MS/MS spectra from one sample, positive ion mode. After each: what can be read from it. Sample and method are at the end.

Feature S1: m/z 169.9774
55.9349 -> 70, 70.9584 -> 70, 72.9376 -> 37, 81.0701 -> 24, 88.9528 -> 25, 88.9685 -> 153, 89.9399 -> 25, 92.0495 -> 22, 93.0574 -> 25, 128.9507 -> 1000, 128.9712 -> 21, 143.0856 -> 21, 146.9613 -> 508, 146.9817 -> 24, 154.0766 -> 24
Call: Likely inorganic or metal-containing ion. Eluted at 4.8 min.

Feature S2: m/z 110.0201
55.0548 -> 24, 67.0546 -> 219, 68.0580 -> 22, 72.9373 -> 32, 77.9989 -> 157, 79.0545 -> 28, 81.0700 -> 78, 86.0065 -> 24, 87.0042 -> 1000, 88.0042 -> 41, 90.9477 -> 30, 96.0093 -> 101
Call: Unassigned. Eluted at 4.8 min.

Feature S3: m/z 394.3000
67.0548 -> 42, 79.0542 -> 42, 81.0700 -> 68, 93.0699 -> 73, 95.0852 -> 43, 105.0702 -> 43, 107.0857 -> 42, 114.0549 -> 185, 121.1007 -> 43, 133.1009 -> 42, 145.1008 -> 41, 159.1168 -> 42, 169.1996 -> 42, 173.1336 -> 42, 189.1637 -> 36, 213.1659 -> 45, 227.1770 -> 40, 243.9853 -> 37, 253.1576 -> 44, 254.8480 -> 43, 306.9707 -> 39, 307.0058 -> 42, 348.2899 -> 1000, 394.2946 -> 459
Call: By mass alone: 114.0549 C5H8NO2+, 93.0699 C7H9+, 81.0700 C6H9+. Eluted at 4.8 min.

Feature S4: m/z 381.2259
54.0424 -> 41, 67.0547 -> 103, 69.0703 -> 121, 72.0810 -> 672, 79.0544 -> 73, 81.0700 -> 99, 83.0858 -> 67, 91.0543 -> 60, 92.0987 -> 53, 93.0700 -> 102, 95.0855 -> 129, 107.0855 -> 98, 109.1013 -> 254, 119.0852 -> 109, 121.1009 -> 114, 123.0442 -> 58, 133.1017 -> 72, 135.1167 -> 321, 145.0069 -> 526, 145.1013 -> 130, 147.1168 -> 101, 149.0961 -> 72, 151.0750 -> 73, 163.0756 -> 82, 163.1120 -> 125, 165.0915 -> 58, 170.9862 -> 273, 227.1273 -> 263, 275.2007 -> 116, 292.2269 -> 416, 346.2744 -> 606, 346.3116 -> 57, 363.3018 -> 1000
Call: Ion formula probably C19H34NaO6+. Another ion of the same compound would help confirm this. Eluted at 4.9 min.

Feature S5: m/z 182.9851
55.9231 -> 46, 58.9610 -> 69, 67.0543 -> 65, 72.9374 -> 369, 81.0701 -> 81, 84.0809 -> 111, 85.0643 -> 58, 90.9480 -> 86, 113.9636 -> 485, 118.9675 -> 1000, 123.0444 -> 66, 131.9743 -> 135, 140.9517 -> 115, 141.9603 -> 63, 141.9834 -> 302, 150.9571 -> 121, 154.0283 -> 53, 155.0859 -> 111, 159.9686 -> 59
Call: Likely inorganic or metal-containing ion. Eluted at 4.9 min.

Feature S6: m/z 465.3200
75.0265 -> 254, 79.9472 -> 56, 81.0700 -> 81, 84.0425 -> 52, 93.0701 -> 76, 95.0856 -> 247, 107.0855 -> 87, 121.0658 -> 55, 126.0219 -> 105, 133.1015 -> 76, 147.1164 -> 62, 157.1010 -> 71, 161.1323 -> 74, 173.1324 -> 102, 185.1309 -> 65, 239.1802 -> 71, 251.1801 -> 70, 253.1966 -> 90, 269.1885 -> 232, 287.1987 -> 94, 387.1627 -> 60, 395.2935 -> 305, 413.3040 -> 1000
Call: Ion formula C27H45O6+; adduct and structure open. This scan alone may not settle the call. Eluted at 4.9 min.

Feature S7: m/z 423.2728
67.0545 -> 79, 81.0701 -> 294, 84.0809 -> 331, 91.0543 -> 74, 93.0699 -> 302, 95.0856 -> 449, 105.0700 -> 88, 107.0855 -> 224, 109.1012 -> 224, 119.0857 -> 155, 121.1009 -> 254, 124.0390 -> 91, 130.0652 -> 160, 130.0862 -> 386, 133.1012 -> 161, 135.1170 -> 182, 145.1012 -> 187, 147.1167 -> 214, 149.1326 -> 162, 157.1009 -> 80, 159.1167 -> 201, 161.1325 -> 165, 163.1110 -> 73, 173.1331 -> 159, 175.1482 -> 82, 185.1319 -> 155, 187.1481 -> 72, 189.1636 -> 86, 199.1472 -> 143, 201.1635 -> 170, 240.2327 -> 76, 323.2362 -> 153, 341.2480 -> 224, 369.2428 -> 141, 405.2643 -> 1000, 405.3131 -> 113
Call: By mass alone: 173.1331 C13H17+, 161.1325 C12H17+, 159.1167 C12H15+, 157.1009 C12H13+, 149.1326 C11H17+, 147.1167 C11H15+, 145.1012 C11H13+, 135.1170 C10H15+, 133.1012 C10H13+, 130.0862 C6H12NO2+, 130.0652 C9H8N+, 124.0390 C6H6NO2+, 121.1009 C9H13+, 119.0857 C9H11+, 109.1012 C8H13+, 107.0855 C8H11+, 105.0700 C8H9+, 95.0856 C7H11+, 93.0699 C7H9+, 91.0543 C7H7+, 84.0809 C5H10N+, 81.0701 C6H9+, 67.0545 C5H7+. Commonly read as 130.0652 (indole methylene), 84.0809 (lysine or pipecolate immonium), though other structures fit. Eluted at 4.9 min.

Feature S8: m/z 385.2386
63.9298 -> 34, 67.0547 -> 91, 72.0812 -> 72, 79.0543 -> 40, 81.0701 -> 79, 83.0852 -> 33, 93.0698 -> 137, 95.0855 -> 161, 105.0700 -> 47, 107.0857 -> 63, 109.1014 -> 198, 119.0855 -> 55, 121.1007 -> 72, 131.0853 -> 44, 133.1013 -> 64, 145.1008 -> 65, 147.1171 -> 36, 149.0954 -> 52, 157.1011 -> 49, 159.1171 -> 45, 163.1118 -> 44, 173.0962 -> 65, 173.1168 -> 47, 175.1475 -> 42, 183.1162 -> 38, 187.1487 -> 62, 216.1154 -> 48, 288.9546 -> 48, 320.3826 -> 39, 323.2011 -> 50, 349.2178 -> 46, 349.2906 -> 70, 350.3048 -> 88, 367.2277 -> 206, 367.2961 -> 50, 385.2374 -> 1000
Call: Ion formula C24H33O4+; adduct and structure open. Likely class: Steroids and steroid derivatives. This scan alone may not settle the call. Eluted at 4.9 min.
Peak formulas, by exact mass: 67.0547 C5H7+; 79.0543 C6H7+; 81.0701 C6H9+; 83.0852 C6H11+; 93.0698 C7H9+; 95.0855 C7H11+; 105.0700 C8H9+; 107.0857 C8H11+; 109.1014 C8H13+; 119.0855 C9H11+; 121.1007 C9H13+; 131.0853 C10H11+; 133.1013 C10H13+; 145.1008 C11H13+; 147.1171 C11H15+; 149.0954 C10H13O+; 157.1011 C12H13+; 159.1171 C12H15+; 163.1118 C11H15O+; 173.0962 C12H13O+; 173.1168 C9H17O3+; 175.1475 C13H19+; 183.1162 C14H15+; 187.1487 C14H19+; 216.1154 C14H16O2+•; 323.2011 C22H27O2+ loss of C2H6O2; 367.2277 C24H31O3+ loss of H2O; 385.2374 C24H33O4+ (precursor)
Possible structures (probability): Dehydrocholic acid, CC(CCC(=O)O)C1CCC2C3C(=O)CC4CC(=O)CCC4(C)C3CC(=O)C12C as [M+H-H2O]+ (0.29); CC(CCC(=O)O)C1CCC2C3C=CC4=CC(=O)C5OC5C4(C)C3CCC12C as [M+H]+ (0.04); something else (0.67)

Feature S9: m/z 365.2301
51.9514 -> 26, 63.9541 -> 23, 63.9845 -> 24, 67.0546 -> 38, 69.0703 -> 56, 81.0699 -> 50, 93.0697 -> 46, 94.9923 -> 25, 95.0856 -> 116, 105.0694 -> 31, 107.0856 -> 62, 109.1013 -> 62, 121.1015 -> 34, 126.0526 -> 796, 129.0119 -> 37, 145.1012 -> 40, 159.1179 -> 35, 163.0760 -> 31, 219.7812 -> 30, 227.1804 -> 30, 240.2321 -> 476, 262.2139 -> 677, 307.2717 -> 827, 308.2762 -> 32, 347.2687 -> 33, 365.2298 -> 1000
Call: By mass alone: 109.1013 C8H13+, 107.0856 C8H11+, 95.0856 C7H11+, 93.0697 C7H9+, 81.0699 C6H9+, 69.0703 C5H9+. Eluted at 4.9 min.

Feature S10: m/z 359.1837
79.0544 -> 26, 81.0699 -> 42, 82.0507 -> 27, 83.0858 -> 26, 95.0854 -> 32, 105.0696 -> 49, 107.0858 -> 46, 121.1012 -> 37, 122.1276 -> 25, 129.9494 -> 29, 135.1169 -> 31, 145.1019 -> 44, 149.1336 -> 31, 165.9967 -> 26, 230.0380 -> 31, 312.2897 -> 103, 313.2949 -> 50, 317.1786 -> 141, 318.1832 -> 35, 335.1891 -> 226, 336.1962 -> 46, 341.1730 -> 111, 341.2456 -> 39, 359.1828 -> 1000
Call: C19H28NaO5+; most likely C19H28O5 as [M+Na]+. No structure assigned. Eluted at 4.9 min.

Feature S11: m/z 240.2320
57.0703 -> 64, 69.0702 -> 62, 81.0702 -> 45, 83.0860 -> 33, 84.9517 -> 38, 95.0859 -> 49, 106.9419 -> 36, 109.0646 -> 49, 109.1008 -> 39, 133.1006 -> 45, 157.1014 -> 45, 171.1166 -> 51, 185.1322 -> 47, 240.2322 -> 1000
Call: Ion formula probably C15H30NO+. Eluted at 4.9 min.
Peak formulas, by exact mass: 57.0703 C4H9+; 69.0702 C5H9+; 81.0702 C6H9+; 83.0860 C6H11+; 95.0859 C7H11+; 109.0646 C7H9O+; 109.1008 C8H13+; 240.2322 C15H30NO+ (precursor)

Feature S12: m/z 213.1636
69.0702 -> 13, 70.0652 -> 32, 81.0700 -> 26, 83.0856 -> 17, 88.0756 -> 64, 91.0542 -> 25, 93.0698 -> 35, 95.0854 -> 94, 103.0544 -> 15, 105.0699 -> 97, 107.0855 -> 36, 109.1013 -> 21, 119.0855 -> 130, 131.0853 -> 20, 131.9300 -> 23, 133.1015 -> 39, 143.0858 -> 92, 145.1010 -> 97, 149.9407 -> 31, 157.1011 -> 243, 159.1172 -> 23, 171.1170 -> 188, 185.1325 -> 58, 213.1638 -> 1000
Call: Mass differences fit C2H4 to 185.1325, C3H6 to 171.1170, C4H8 to 157.1011, C5H8 to 145.1010. By mass alone: 171.1170 C13H15+, 159.1172 C12H15+, 157.1011 C12H13+, 145.1010 C11H13+, 143.0858 C11H11+, 133.1015 C10H13+, 131.0853 C10H11+, 119.0855 C9H11+, 109.1013 C8H13+, 107.0855 C8H11+, 105.0699 C8H9+, 103.0544 C8H7+, 95.0854 C7H11+, 93.0698 C7H9+, 91.0542 C7H7+, 83.0856 C6H11+, 81.0700 C6H9+, 69.0702 C5H9+. Eluted at 4.9 min.

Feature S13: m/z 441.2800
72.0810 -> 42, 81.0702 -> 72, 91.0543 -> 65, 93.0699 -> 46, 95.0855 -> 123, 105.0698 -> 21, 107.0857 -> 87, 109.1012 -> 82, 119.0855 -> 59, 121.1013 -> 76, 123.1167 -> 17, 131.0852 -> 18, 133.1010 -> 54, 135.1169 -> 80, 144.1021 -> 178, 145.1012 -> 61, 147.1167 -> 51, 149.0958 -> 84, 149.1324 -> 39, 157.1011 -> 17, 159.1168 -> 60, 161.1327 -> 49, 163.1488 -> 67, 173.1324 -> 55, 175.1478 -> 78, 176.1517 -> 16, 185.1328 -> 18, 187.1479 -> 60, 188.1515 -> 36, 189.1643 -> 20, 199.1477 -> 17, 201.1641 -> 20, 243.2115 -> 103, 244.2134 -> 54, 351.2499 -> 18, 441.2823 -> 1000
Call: Ion formula probably C20H43NO7P+. What was isolated is the M+1 isotope of that ion. Eluted at 5.0 min.

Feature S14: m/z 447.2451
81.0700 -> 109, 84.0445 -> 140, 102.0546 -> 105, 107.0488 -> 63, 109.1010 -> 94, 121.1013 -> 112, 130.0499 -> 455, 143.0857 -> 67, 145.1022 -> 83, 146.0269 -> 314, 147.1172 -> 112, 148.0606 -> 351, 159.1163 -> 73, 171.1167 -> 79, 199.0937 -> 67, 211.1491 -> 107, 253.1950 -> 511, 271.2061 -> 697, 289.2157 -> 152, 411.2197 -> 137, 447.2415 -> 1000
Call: By mass alone: 171.1167 C13H15+, 159.1163 C12H15+, 148.0606 C5H10NO4+, 147.1172 C11H15+, 143.0857 C11H11+, 130.0499 C5H8NO3+, 121.1013 C9H13+, 109.1010 C8H13+, 102.0546 C4H8NO2+, 84.0445 C4H6NO+, 81.0700 C6H9+. Commonly read as 84.0445 (glutamate or glutamine fragment), though other structures fit. Eluted at 5.0 min.

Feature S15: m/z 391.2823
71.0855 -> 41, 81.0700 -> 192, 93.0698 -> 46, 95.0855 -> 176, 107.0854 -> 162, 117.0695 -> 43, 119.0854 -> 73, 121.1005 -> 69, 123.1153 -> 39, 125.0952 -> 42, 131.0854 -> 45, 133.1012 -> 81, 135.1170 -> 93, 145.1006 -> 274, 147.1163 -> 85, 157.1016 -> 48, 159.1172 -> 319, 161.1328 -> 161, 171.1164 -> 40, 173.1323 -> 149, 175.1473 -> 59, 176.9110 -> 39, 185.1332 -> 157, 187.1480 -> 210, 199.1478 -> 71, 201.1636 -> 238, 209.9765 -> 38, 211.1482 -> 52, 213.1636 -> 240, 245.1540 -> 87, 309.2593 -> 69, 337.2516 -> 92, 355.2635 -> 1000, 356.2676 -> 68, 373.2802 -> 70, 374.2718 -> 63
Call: Ion formula C24H39O4+; adduct and structure open. This scan alone may not settle the call. Eluted at 5.0 min.
Peak formulas, by exact mass: 71.0855 C5H11+; 81.0700 C6H9+; 93.0698 C7H9+; 95.0855 C7H11+; 107.0854 C8H11+; 117.0695 C9H9+; 119.0854 C9H11+; 121.1005 C9H13+; 125.0952 C8H13O+; 131.0854 C10H11+; 133.1012 C10H13+; 135.1170 C10H15+; 145.1006 C11H13+; 147.1163 C11H15+; 157.1016 C12H13+; 159.1172 C12H15+; 161.1328 C12H17+; 173.1323 C13H17+; 175.1473 C13H19+; 185.1332 C14H17+; 187.1480 C14H19+; 199.1478 C15H19+; 201.1636 C15H21+; 211.1482 C16H19+; 213.1636 C16H21+; 245.1540 C16H21O2+; 337.2516 C24H33O+ loss of 3 H2O; 355.2635 C24H35O2+ loss of 2 H2O

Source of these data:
Organism: Mus musculus
Instrument: Q Exactive
Preparation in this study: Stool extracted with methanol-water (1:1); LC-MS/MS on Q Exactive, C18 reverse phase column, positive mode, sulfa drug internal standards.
Treatment: BBS (control)
Material: stool
Sleep: ad libitum
Method: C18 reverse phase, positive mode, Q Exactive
Extract: methanol-water (1:1)
Strain: C57BL/6N
Latitude and longitude as deposited: 42.06 N, 87.67 W
Time: surgery
Project: ONR Primary - Stool
Tags: sleep, GNPS, ONR, Stool, Metabolomics
